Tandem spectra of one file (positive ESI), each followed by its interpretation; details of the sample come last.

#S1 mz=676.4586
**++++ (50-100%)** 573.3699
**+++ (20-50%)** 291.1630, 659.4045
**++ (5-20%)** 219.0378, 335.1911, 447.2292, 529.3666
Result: The ion is C35H66NO11+. This scan alone may not settle the call. (p = 0.94). Observed at 15.8 min.
Fragment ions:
529.3666 = C29H53O8+
573.3699 = C34H53O7+

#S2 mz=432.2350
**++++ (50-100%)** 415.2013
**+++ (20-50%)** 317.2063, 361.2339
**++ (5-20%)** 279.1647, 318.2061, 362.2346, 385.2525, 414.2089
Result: Ion formula probably C24H34NO6+. This scan alone may not settle the call. (p = 0.70). Observed at 15.8 min.
Fragment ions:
317.2063 = C20H29O3+
318.2061 = C19H28NO3+
361.2339 = C22H33O4+ (loss of C2HNO2)

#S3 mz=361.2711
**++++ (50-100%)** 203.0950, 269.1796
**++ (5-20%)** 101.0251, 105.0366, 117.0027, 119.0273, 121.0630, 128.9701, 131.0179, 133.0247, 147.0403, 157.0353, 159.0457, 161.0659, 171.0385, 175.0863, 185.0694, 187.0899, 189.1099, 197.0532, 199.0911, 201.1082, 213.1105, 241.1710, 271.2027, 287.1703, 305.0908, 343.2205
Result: Ion formula probably C23H37O3+. This scan alone may not settle the call. Some main peaks are unassigned, so the spectrum may be mixed. Observed at 15.8 min.

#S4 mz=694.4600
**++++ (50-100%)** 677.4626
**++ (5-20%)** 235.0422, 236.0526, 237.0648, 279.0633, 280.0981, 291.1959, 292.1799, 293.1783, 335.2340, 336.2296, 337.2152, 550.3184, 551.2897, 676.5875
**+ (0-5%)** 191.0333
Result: Tentative formulas, best first: C35H69NO10P+ (score 0.24, explains 93%). Observed at 15.9 min.

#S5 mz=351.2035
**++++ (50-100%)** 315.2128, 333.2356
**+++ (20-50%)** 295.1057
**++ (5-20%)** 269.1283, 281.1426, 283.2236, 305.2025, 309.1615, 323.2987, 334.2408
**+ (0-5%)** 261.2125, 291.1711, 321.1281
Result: Ion formula probably C22H27N2O2+. This scan alone may not settle the call. Some main peaks are unassigned, so the spectrum may be mixed. Observed at 16.0 min.

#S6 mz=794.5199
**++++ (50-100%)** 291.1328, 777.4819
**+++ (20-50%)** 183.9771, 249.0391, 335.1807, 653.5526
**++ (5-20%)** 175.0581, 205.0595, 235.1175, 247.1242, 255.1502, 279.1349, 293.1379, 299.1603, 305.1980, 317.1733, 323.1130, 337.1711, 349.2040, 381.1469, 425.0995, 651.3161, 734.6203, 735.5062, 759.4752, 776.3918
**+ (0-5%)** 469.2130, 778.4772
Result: Ion formula probably C40H76NO14+. This scan alone may not settle the call. (p = 0.88). Observed at 16.0 min.
Fragment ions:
175.0581 = C7H11O5+
235.1175 = C10H19O6+
249.0391 = C12H9O6+
279.1349 = C19H19O2+
299.1603 = C19H23O3+
317.1733 = C19H25O4+
323.1130 = C16H19O7+
381.1469 = C26H21O3+

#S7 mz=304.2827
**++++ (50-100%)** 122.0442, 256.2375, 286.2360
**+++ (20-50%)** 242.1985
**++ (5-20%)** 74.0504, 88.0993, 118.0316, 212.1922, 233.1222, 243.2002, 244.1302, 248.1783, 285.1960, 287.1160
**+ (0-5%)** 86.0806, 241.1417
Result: The ion is C17H38NO3+. This scan alone may not settle the call. Observed at 16.1 min.

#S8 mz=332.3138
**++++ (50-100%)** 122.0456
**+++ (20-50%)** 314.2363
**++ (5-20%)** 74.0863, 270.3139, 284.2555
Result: The ion is C19H42NO3+. This scan alone may not settle the call. Some main peaks are unassigned, so the spectrum may be mixed. Observed at 16.2 min.

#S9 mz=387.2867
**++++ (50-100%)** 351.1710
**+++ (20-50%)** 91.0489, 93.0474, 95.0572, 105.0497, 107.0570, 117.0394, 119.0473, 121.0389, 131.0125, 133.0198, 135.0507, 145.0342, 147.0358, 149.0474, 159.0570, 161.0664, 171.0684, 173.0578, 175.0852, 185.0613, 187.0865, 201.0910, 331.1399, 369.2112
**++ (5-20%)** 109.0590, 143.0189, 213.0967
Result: Ion formula probably C25H39O3+. This scan alone may not settle the call. Some main peaks are unassigned, so the spectrum may be mixed. Observed at 16.3 min.

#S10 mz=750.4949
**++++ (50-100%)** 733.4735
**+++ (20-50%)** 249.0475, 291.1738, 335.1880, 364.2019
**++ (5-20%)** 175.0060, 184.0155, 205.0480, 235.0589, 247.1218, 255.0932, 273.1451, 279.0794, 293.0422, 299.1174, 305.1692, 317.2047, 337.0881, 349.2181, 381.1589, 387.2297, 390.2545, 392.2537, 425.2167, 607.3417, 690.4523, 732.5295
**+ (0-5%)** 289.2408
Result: The ion is C38H72NO13+. This scan alone may not settle the call. (p = 0.91). Observed at 16.3 min.
Fragment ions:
175.0060 = C2H7O9+
205.0480 = C11H9O4+
235.0589 = C12H11O5+
273.1451 = C17H21O3+
279.0794 = C21H11O+
291.1738 = C21H23O+
293.0422 = C17H9O5+
387.2297 = C27H31O2+
733.4735 = C38H69O13+ (loss of NH3)

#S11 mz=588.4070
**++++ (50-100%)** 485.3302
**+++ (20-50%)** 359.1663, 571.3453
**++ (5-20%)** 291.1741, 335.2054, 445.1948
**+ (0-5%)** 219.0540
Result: Ion formula probably C31H58NO9+. This scan alone may not settle the call. (p = 0.75). Observed at 16.4 min.
Fragment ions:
291.1741 = C21H23O+
335.2054 = C16H31O7+
359.1663 = C17H27O8+

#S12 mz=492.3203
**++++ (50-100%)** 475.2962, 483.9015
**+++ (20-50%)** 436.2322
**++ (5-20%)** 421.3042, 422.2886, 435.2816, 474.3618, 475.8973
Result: Ion formula probably C28H47NO4P+. Another ion of the same compound would help confirm this. Observed at 16.4 min.

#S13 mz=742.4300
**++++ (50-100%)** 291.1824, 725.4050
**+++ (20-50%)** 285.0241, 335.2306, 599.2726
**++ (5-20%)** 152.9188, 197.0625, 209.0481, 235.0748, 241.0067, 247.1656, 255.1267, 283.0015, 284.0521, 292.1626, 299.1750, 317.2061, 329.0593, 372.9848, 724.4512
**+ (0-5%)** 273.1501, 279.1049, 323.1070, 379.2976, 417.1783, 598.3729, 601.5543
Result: Tentative formulas, best first: C38H64NO13+ (score 0.37, explains 92%). Neutral losses: NH3 to 725.4050. Observed at 16.5 min.

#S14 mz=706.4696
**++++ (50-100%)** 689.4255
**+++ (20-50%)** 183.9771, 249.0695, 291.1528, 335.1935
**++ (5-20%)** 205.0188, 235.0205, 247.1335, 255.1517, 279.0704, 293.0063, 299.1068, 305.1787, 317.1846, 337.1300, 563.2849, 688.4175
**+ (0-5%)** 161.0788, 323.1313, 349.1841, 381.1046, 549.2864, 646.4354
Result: Ion formula probably C36H68NO12+. This scan alone may not settle the call. Some main peaks are unassigned, so the spectrum may be mixed. Observed at 16.5 min.

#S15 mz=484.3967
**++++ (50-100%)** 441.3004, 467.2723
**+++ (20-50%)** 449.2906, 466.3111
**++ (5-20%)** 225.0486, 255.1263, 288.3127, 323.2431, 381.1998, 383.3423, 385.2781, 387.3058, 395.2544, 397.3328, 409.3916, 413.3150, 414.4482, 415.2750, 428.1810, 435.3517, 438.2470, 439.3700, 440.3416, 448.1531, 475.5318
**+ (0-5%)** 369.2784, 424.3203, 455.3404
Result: Ion formula probably C28H54NO5+. This scan alone may not settle the call. Some main peaks are unassigned, so the spectrum may be mixed. Observed at 16.6 min.

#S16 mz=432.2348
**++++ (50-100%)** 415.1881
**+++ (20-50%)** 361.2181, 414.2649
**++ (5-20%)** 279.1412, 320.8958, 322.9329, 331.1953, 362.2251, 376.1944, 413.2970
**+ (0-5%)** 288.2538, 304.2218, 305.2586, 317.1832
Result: Ion formula probably C24H34NO6+. This scan alone may not settle the call. Some main peaks are unassigned, so the spectrum may be mixed. Observed at 16.8 min.

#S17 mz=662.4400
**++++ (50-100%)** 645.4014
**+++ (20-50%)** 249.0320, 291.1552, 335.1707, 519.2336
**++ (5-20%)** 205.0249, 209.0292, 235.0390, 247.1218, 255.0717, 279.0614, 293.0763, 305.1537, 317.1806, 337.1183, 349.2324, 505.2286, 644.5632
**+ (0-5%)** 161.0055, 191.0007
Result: The ion is C34H64NO11+. This scan alone may not settle the call. Some main peaks are unassigned, so the spectrum may be mixed. Observed at 16.9 min.

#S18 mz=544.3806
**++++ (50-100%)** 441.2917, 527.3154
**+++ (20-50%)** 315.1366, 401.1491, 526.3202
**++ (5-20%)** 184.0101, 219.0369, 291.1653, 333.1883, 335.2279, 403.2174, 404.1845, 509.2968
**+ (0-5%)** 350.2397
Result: Ion formula probably C29H54NO8+. This scan alone may not settle the call. Observed at 16.9 min.

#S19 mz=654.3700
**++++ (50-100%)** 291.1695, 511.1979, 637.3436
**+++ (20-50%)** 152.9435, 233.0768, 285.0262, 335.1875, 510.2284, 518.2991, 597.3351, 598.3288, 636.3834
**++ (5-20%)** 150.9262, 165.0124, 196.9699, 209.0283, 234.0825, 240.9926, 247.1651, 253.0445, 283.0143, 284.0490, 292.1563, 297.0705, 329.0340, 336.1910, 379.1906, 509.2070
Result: Tentative formulas, best first: C36H52N3O8+ (score 0.19, explains 85%). Neutral losses: NH3 to 637.3436. Observed at 17.1 min.

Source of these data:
Organism or sample type: Homo sapiens
Acquired on: LTQ Orbitrap Velos
Study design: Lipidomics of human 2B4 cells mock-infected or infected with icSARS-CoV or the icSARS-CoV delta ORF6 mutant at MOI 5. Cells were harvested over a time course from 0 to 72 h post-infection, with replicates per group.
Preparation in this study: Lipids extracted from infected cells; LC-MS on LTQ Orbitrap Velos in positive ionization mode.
Treatment: icSARS-CoV infection
Strain: 2B4
Material: cells
Method: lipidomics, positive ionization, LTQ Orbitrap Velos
Dose: MOI 5
Time: 60 h post-infection
Project: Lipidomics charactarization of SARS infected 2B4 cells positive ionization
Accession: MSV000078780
